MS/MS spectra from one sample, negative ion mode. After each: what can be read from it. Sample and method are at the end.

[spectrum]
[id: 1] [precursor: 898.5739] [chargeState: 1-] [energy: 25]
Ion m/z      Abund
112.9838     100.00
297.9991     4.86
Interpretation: Best ion formula, uncertain: C48H85NO12P-. A better scan would help confirm this. Much of the strong signal is not assigned to this ion. RT 10.5 min.

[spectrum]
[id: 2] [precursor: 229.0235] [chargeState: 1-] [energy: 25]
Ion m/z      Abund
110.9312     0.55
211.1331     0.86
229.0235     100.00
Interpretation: Reads as inorganic or metal-containing ion. A better scan would help confirm this. (p = 0.78). RT 10.5 min.

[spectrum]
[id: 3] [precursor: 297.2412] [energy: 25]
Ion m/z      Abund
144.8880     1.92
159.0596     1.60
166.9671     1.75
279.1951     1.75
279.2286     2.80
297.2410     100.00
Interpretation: Ion formula C18H33O3-; adduct and structure open. A better scan would help confirm this. RT 10.5 min.

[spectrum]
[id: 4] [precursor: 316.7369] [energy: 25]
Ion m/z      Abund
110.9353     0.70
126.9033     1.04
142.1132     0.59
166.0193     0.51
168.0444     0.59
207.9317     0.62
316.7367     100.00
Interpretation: Reads as inorganic or metal-containing ion. A better scan would help confirm this. (p = 0.78). RT 10.5 min.

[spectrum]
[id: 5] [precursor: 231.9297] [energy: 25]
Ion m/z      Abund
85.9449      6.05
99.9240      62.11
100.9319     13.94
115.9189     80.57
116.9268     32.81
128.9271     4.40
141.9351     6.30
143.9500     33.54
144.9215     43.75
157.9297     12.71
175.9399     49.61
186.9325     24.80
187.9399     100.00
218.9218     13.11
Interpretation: Reads as inorganic or metal-containing ion. (p = 0.80). RT 10.6 min.

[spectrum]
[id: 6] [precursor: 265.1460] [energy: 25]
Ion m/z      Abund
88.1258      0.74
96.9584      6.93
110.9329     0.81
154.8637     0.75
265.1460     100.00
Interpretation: Best ion formula, uncertain: C12H25O4S-. (p = 0.51). RT 10.6 min.
Candidates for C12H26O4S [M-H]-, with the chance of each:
- Dodecyl sulfate, CCCCCCCCCCCCOS(=O)(=O)O 0.30
- not listed 0.70

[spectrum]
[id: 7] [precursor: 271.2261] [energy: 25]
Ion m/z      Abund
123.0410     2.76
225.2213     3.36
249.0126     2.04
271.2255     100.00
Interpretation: Losses from the precursor: CH2O2 to 225.2213. Ion formula C16H31O3-; adduct and structure open. RT 10.6 min.

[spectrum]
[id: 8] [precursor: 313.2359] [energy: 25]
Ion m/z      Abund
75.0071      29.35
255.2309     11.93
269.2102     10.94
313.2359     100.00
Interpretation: C18H33O4-; most likely C18H34O4 as [M-H]-. No structure assigned. RT 10.6 min.

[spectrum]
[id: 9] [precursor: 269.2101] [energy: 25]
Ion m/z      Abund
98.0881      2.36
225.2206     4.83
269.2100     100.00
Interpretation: Losses from the precursor: CO2 to 225.2206. Best ion formula, uncertain: C16H29O3-. A better scan would help confirm this. (p = 0.86). RT 10.6 min.
Candidates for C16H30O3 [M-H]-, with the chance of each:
- 16-oxohexadecanoic acid, O=CCCCCCCCCCCCCCCC(=O)O 0.07
- 11-Oxohexadecanoic acid, CCCCCC(=O)CCCCCCCCCC(=O)O 0.04
- 9-Oxohexadecanoic acid, CCCCCCCC(=O)CCCCCCCC(=O)O 0.03
- 10-keto palmitic acid, CCCCCCC(=O)CCCCCCCCC(=O)O 0.03
- not listed 0.83

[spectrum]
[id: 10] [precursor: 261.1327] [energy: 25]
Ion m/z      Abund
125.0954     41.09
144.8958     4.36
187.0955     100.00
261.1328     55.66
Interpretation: Best ion formula, uncertain: C12H21O6-. Class: Hydroxy acids and derivatives. (p = 0.74). RT 10.6 min.

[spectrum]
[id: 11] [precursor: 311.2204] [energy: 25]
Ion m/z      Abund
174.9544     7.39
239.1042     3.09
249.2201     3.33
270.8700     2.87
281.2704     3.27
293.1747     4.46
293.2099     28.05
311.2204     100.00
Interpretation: Losses from the precursor: H2O to 293.2099. A weak lead: FA 18:2;O2, C18H32O4, [M-H]-. (p = 0.66). RT 10.6 min.

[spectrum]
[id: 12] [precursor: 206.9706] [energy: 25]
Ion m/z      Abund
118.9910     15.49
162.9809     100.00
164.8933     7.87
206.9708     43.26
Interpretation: Reads as inorganic or metal-containing ion. A better scan would help confirm this. (p = 0.78). RT 10.6 min.

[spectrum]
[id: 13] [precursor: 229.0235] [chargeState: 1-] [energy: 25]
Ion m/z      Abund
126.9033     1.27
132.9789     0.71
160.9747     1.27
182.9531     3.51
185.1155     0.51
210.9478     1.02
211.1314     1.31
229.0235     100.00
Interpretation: Reads as inorganic or metal-containing ion. (p = 0.80). RT 10.6 min.

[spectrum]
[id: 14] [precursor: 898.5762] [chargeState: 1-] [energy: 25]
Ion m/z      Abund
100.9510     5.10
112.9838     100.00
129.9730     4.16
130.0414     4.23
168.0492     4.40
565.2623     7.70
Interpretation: Best ion formula, uncertain: C48H85NO12P-. A better scan would help confirm this. Much of the strong signal is not assigned to this ion. RT 10.6 min.

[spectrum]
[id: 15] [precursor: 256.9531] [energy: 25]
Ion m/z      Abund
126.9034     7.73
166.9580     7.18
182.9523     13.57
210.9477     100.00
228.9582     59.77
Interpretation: Reads as inorganic or metal-containing ion. (p = 0.80). RT 10.6 min.

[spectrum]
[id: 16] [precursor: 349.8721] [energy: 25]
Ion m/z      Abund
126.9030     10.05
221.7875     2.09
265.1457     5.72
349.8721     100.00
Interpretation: Reads as inorganic or metal-containing ion. A better scan would help confirm this. (p = 0.78). RT 10.7 min.

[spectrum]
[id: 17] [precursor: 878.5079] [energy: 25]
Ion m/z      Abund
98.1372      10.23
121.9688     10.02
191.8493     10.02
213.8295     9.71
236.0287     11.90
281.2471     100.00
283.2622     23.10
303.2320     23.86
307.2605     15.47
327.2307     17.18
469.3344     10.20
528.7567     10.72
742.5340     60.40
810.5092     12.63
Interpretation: Best ion formula, uncertain: C45H76F3NO10P-. This ion alone may not settle the call. (p = 0.84). RT 10.7 min.

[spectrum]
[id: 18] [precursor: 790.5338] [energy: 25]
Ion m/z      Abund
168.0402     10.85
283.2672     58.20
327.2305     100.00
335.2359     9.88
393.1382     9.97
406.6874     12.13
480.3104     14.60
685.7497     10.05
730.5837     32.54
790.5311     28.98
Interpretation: Fragments: 335.2359 C24H31O-, 327.2305 C22H31O2-. C45H77NO8P-; most likely C45H78NO8P as [M-H]-. No structure assigned. RT 10.7 min.

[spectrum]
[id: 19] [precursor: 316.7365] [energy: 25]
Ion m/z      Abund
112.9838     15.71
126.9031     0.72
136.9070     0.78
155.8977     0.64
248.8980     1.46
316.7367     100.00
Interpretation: Reads as inorganic or metal-containing ion. (p = 0.80). RT 10.7 min.

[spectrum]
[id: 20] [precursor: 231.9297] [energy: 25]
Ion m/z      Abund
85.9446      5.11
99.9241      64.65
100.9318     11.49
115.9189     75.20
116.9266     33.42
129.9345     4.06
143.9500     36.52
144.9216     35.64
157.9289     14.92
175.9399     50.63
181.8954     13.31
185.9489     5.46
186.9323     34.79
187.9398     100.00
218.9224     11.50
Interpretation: Reads as inorganic or metal-containing ion. (p = 0.80). RT 10.7 min.

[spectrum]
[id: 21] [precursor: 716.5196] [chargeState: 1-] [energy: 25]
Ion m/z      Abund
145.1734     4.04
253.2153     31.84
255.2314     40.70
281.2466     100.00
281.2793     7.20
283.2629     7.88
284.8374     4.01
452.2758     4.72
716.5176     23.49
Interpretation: A weak lead: PE 34:1, C39H76NO8P, [M-H]-. (p = 0.53). RT 10.7 min.

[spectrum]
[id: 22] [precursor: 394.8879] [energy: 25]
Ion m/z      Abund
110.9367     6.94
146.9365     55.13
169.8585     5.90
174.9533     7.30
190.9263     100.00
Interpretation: Reads as inorganic or metal-containing ion. A better scan would help confirm this. (p = 0.78). RT 10.7 min.

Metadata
Sample origin: Mus musculus
Mass spectrometer: Thermo Q Exactive Plus Orbitrap
Study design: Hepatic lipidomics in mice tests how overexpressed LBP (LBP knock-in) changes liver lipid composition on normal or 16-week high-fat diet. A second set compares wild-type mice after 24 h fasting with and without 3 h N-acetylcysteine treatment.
Treatment: high-fat diet
Genotype: wild type
Time: 16 weeks
Method: negative mode, reversed phase C18
Material: liver
Data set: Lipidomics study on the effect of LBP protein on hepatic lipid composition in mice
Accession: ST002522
